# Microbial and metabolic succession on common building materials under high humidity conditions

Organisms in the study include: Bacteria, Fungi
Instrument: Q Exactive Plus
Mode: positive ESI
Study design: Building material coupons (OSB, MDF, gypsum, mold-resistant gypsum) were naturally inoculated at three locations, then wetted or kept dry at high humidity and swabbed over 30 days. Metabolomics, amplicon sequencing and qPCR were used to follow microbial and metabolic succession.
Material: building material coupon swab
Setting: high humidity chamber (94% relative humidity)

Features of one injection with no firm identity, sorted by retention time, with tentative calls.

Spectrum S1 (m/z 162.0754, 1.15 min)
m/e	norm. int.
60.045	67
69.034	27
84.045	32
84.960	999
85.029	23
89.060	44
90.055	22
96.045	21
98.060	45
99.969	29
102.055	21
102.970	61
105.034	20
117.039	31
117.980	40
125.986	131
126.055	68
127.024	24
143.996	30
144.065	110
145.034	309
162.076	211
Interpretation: Best ion formula, uncertain: C6H12NO4+. May be an in-source fragment. Some main peaks are unassigned, so the spectrum may be mixed.

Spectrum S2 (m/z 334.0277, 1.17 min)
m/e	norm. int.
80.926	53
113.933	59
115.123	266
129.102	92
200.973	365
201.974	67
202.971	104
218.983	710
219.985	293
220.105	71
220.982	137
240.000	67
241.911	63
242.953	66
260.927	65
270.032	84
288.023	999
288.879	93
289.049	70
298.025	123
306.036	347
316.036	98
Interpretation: Neutral losses: CH2O2 to 288.023. Small ions: 115.123 C6H15N2+.

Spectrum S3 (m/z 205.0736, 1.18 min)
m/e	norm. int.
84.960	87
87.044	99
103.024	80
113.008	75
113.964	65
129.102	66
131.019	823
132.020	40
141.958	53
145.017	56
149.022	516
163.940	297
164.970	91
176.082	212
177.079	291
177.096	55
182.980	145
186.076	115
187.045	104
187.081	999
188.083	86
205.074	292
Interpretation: Neutral losses: CO to 177.079. Small ions: 87.044 C4H7O2+.

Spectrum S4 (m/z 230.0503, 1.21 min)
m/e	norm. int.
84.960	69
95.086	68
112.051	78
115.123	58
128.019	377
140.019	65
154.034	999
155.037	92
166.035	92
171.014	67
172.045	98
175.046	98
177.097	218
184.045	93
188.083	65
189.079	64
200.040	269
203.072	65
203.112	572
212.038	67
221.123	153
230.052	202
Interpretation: Neutral losses: CH2O to 200.040.

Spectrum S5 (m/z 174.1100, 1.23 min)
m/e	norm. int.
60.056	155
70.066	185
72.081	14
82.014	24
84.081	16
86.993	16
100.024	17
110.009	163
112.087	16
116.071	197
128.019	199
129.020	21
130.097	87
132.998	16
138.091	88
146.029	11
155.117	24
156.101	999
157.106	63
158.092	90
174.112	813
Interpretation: Fragments: 156.101 C8H14NO2+, 116.071 C5H10NO2+. Ion C8H16NO3+, likely [M+H]+ of C8H15NO3; structure open.
Candidates for C8H15NO3 [M+H]+, with the chance of each: swainsonine, OC1CN2CCCC(O)C2C1O (21%) | 1,2,3,5,6,7,8,8a-octahydroindolizine-1,7,8-triol, OC1CCN2CCC(O)C2C1O (4%) | none of these (75%)

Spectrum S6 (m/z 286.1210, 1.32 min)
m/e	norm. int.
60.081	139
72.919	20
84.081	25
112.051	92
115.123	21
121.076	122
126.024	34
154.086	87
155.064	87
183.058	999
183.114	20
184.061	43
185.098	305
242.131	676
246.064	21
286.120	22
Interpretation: Main product ions: 242.131 C11H20N3OS+, 183.058 C8H11N2OS+, 60.081 C3H10N+. Ion C12H20N3O3S+, likely [M+H]+ of C12H19N3O3S; structure open.

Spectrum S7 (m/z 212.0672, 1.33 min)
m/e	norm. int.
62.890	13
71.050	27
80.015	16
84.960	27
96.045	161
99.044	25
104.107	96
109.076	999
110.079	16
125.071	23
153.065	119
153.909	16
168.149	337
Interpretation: Small ions: 109.076 C6H9N2+, 104.107 C5H14NO+, 96.045 C5H6NO+.

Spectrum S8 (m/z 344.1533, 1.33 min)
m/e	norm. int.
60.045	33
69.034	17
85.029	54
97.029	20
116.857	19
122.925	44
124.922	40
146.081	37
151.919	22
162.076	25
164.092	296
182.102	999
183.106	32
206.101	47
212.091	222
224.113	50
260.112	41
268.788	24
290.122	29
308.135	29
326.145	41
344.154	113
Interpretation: Main product ions: 212.091 C10H14NO4+, 182.102 C6H16NO5+, 164.092 C6H14NO4+. Ion C12H26NO10+, likely [M+H]+ of C12H25NO10; structure open.
Candidates, with the chance of each: CC1OC(OC2OC(CO)C(O)C(O)C2O)C(O)C(O)C1O as [M+NH4]+ (8%) | NC(CO)C(O)C(O)C(O)COC1OC(CO)C(O)C(O)C1O as [M+H]+ (5%) | NCC(O)C(OC1OC(CO)C(O)C(O)C1O)C(O)C(O)CO as [M+H]+ (4%) | NCC(O)C(O)C(O)C(O)COC1OC(CO)C(O)C(O)C1O as [M+H]+ (3%) | none of these (80%)

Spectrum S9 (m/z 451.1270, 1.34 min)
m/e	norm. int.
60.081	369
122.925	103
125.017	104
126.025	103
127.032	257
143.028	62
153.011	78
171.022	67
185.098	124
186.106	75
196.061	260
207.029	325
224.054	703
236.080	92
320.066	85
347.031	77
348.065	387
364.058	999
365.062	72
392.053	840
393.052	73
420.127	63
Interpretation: Ranked ion formulas (unconfirmed): C19H23N4O7S+, score 0.35. Small ions: 60.081 C3H10N+.

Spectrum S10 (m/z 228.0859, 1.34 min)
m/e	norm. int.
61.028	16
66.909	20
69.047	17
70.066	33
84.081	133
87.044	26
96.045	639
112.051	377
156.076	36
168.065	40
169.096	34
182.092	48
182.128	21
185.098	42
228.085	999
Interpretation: Peaks explained: 168.065 C8H10NO3+, 96.045 C5H6NO+, 84.081 C5H10N+. Best ion formula, uncertain: C10H14NO5+.
Candidates for C10H13NO5 [M+H]+, with the chance of each: O=c1ccn(C2OC(CO)C(O)C2O)cc1 (10%) | none of these (90%)

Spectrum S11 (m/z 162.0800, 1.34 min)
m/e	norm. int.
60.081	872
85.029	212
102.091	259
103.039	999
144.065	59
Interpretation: Small ions: 60.081 C3H10N+.

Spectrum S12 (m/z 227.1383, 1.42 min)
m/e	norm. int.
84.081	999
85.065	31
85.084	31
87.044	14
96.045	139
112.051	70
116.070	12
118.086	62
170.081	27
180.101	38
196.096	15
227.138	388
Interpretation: Peaks explained: 96.045 C5H6NO+, 84.081 C5H10N+. Ion C11H19N2O3+, likely [M+H]+ of C11H18N2O3; structure open.
Candidates for C11H18N2O3 [M+H]+, with the chance of each: CC1(O)CC(NN2CCCCC2)=C(O)C1=O (12%) | none of these (88%)

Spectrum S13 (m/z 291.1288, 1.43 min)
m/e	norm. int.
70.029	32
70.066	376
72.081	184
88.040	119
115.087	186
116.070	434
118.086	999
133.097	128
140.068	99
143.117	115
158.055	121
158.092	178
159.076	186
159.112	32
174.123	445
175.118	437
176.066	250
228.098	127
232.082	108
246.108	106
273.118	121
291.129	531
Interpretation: Fragment formulas: 174.123 C7H16N3O2+, 118.086 C5H12NO2+. Tentatively Argininosuccinic acid, N=C(NCCCC(N)C(=O)O)NC(CC(=O)O)C(=O)O (C10H18N4O6, [M+H]+).
Candidates for C10H18N4O6 [M+H]+, with the chance of each: Argininosuccinic acid, N=C(NCCCC(N)C(=O)O)NC(CC(=O)O)C(=O)O (55%) | N=C(N)N(CCCC(N)C(=O)O)C(CC(=O)O)C(=O)O (3%) | none of these (42%)

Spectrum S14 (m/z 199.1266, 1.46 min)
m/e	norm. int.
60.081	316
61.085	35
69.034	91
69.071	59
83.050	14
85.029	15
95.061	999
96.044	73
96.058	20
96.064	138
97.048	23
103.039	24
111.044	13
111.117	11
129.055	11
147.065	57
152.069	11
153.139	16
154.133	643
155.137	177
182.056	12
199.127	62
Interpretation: Tentatively Hercynine, C[N+](C)(C)C(Cc1cnc[nH]1)C(=O)[O-] (C9H15N3O2, [M+H]+). The selected precursor is its M+1 isotope peak.

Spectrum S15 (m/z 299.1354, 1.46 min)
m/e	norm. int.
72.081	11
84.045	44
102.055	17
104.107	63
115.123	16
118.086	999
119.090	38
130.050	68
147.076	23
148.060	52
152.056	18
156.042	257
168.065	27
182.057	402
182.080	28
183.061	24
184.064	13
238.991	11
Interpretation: Best ion formula, uncertain: C10H24N2O6P+. This ion alone may not settle the call.
